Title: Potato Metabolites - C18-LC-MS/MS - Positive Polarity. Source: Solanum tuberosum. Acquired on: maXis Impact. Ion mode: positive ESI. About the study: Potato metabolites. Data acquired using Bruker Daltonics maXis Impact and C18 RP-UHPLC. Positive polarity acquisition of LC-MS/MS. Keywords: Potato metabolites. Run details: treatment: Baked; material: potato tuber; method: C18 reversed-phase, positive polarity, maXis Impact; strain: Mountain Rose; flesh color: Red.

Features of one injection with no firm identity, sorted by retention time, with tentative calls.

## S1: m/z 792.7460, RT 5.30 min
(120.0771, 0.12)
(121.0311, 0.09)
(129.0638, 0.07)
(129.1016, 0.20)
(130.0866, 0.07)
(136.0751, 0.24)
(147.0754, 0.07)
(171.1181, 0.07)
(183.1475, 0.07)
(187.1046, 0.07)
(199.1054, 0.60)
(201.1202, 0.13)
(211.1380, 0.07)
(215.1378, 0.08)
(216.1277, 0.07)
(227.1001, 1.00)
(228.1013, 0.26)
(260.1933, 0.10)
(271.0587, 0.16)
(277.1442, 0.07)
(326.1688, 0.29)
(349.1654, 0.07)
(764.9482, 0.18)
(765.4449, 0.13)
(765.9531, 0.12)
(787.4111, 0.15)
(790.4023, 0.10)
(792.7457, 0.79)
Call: Fragments with one fitting formula: 147.0754 C5H11N2O3+.

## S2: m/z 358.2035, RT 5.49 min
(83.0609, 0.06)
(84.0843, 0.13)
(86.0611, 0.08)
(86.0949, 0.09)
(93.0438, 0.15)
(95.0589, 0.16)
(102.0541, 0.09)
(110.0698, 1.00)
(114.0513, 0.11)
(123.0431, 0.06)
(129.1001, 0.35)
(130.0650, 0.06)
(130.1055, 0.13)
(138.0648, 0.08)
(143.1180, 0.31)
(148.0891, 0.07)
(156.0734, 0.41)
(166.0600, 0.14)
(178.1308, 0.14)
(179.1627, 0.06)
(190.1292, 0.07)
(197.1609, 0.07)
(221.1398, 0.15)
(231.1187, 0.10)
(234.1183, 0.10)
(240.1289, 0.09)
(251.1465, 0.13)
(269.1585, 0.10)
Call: Fragments with one fitting formula: 130.0650 C9H8N+, 102.0541 C4H8NO2+, 86.0949 C5H12N+, 86.0611 C4H8NO+, 83.0609 C4H7N2+.

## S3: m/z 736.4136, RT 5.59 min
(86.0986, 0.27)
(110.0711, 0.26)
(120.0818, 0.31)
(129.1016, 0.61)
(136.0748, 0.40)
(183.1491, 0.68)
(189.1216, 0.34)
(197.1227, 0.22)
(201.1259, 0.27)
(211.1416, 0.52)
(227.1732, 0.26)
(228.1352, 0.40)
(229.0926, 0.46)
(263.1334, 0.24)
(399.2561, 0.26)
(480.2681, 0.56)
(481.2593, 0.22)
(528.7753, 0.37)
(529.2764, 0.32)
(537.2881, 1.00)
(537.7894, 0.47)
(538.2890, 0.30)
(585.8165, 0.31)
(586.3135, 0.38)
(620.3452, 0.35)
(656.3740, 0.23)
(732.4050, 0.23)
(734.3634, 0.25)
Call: No confident match or formula.

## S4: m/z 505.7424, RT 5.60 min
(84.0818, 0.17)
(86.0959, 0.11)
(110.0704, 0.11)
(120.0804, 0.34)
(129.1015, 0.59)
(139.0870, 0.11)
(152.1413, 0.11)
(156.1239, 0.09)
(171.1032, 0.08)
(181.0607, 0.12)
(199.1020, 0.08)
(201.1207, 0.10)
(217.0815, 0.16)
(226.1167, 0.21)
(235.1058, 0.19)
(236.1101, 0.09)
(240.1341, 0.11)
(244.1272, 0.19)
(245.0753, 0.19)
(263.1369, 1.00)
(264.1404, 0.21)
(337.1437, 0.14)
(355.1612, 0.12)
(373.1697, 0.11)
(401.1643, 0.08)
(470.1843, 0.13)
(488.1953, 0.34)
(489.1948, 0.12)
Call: Fragments with one fitting formula: 86.0959 C5H12N+, 84.0818 C5H10N+.

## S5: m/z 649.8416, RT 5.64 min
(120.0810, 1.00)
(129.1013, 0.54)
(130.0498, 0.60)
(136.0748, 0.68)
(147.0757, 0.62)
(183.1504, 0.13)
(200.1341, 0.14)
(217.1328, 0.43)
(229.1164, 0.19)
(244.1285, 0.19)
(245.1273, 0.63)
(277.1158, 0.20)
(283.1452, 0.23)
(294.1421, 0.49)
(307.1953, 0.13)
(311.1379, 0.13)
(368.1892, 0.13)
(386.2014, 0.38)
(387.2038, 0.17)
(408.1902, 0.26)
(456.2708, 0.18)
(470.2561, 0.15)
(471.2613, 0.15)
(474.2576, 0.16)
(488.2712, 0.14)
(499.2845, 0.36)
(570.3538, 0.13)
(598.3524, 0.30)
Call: Fragments with one fitting formula: 130.0498 C5H8NO3+.

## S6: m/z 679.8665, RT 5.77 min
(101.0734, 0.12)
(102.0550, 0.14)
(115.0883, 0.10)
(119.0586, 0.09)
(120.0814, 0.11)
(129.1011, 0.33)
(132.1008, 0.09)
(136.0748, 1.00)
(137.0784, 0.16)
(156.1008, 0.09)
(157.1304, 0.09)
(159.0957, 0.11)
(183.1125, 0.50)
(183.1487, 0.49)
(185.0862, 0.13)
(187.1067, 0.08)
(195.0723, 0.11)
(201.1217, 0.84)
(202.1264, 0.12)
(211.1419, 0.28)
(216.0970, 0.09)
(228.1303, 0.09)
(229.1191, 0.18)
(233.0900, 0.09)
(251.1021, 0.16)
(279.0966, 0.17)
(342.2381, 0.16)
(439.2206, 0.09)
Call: Fragments with one fitting formula: 102.0550 C4H8NO2+.

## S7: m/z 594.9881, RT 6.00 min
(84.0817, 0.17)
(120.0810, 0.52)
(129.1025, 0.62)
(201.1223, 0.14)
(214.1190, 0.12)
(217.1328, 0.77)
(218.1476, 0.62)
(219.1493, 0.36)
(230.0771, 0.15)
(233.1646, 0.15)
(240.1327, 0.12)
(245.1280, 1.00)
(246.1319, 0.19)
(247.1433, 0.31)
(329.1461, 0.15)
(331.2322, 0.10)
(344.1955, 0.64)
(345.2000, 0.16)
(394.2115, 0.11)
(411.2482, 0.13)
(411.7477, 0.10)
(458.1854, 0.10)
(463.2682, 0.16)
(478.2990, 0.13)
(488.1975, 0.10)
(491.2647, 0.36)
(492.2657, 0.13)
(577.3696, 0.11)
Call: Fragments with one fitting formula: 84.0817 C5H10N+.

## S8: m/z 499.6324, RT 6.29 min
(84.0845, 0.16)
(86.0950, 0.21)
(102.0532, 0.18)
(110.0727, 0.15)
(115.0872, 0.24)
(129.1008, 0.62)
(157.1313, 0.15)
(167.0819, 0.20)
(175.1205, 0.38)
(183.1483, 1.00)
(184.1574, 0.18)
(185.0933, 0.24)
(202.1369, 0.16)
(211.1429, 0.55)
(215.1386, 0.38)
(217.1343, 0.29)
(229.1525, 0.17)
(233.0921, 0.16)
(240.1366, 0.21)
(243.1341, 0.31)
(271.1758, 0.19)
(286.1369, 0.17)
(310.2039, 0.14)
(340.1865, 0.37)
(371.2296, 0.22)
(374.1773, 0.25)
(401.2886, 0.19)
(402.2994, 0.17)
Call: Fragments with one fitting formula: 115.0872 C5H11N2O+, 86.0950 C5H12N+.

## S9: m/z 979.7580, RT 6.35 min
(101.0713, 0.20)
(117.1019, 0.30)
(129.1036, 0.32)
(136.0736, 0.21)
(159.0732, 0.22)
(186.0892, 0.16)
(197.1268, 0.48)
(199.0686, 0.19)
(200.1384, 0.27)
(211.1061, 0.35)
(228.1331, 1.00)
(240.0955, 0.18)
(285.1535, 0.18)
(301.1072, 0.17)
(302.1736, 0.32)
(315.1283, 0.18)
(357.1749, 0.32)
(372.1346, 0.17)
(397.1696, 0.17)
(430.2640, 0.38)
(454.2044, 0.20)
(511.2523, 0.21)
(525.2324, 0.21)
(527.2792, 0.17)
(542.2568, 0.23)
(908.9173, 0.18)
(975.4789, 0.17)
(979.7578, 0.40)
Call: Fragments with one fitting formula: 117.1019 C5H13N2O+, 101.0713 C4H9N2O+.

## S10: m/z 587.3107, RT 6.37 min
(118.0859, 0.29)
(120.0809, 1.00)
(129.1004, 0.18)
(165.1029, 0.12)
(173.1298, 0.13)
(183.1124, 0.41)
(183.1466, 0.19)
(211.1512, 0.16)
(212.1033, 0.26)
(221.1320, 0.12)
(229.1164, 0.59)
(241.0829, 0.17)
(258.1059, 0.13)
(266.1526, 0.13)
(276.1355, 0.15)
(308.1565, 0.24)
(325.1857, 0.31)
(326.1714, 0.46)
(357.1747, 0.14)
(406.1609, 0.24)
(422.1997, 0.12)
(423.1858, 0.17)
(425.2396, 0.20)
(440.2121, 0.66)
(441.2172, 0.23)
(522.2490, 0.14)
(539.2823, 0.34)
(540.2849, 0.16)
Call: Fragments with one fitting formula: 118.0859 C5H12NO2+.

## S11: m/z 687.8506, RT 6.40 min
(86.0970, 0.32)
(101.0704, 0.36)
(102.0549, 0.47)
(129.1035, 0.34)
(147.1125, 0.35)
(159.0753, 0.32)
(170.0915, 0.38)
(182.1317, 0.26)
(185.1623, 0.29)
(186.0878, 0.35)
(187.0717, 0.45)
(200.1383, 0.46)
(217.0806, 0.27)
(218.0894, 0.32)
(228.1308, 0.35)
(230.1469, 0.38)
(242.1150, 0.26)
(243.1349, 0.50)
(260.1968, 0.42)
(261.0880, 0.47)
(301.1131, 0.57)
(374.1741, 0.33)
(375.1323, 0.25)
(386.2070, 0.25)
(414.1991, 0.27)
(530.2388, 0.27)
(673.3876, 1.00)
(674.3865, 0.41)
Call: Fragments with one fitting formula: 102.0549 C4H8NO2+, 101.0704 C4H9N2O+, 86.0970 C5H12N+.

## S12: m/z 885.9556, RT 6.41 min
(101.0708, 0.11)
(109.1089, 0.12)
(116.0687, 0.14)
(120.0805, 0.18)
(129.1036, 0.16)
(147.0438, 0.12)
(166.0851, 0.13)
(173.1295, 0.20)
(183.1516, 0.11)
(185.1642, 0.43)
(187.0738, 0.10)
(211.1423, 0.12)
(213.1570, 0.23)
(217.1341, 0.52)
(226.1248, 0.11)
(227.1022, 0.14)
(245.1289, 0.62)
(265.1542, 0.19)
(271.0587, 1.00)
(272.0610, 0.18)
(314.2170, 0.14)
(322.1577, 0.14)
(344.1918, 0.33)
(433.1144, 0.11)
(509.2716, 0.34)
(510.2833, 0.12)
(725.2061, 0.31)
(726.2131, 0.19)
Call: Fragments with one fitting formula: 101.0708 C4H9N2O+.

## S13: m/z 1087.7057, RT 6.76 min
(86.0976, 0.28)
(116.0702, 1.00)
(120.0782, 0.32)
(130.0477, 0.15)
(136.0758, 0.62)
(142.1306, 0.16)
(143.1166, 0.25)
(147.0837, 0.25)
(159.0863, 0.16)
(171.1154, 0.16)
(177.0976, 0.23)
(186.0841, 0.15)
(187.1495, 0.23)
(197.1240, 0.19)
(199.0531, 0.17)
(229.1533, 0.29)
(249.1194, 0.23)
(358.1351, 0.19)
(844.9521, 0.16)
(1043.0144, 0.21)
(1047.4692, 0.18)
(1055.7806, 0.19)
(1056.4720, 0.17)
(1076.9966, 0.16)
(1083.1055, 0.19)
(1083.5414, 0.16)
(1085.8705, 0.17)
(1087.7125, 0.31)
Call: Fragments with one fitting formula: 116.0702 C5H10NO2+, 86.0976 C5H12N+.

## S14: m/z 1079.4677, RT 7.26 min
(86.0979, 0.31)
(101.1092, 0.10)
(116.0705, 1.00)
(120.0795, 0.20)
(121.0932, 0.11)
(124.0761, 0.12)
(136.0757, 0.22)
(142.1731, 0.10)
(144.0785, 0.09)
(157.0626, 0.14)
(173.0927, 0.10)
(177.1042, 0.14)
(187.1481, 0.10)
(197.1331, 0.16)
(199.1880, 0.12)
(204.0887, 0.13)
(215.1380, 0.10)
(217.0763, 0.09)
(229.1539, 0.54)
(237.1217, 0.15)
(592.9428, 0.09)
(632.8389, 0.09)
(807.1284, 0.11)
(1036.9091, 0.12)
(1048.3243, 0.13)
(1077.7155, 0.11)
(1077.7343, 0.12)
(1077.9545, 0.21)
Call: Fragments with one fitting formula: 116.0705 C5H10NO2+.

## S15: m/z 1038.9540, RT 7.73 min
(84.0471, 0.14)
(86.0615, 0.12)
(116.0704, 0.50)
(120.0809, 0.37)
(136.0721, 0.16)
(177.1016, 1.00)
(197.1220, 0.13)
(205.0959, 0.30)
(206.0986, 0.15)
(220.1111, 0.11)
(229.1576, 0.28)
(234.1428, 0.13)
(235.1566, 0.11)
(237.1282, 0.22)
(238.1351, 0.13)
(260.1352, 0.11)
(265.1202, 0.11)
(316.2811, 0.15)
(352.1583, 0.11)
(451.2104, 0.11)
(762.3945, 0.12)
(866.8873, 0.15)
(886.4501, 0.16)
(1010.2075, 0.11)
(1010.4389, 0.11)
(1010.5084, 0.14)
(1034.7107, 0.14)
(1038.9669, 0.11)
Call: Fragments with one fitting formula: 116.0704 C5H10NO2+.
